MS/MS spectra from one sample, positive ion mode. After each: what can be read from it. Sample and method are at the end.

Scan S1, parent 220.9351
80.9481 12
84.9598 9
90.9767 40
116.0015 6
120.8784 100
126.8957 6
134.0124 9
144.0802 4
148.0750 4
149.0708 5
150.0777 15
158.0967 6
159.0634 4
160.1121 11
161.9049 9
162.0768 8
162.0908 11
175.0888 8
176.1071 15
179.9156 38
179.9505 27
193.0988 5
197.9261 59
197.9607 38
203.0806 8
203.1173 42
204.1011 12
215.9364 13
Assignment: Reads as inorganic or metal-containing ion. Confidence 0.80. It comes off at 0.6 min.

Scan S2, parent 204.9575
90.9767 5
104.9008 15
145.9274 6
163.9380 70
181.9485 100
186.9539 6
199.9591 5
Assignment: Reads as inorganic or metal-containing ion. Confidence 0.80. It comes off at 0.6 min.

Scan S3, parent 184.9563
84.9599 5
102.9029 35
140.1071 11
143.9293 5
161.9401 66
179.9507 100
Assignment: Reads as inorganic or metal-containing ion. Confidence 0.80. It comes off at 0.6 min.

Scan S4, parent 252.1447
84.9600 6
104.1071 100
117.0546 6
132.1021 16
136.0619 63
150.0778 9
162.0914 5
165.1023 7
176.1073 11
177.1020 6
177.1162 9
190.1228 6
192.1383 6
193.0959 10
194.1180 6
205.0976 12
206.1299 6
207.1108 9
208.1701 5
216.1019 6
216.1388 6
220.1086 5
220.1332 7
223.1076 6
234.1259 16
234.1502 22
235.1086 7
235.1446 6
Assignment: By mass alone: 165.1023 C9H13N2O+, 136.0619 C5H6N5+, 132.1021 C6H14NO2+, 117.0546 C5H9O3+, 104.1071 C5H14NO+. It comes off at 0.7 min.

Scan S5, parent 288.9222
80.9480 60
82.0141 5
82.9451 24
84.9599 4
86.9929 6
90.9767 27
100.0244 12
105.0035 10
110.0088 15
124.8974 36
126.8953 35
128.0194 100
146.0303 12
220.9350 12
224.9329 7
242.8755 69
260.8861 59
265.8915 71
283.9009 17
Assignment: Reads as inorganic or metal-containing ion. Confidence 0.80. It comes off at 0.6 min.

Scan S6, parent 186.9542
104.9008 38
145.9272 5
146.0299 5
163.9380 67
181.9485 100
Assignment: Reads as inorganic or metal-containing ion. Confidence 0.80. It comes off at 0.6 min.

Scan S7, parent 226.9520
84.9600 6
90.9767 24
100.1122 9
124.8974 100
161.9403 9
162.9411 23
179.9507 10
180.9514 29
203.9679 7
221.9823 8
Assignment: Reads as inorganic or metal-containing ion. Confidence 0.80. It comes off at 0.6 min.

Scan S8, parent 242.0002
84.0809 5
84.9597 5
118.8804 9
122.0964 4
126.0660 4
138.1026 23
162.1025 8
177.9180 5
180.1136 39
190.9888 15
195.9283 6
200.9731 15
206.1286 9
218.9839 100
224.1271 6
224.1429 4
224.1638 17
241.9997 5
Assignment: Reads as inorganic or metal-containing ion. A better scan would help confirm this. Confidence 0.73. It comes off at 0.7 min.

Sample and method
Source given for the study: environmental samples
Acquired on: Q Exactive
Material: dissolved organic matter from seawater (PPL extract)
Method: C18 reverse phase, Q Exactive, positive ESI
Extract: solid phase extraction (PPL), methanol
Project: Lab ETNP 2017 and 2018
Keywords: DOM, marine metabolomes
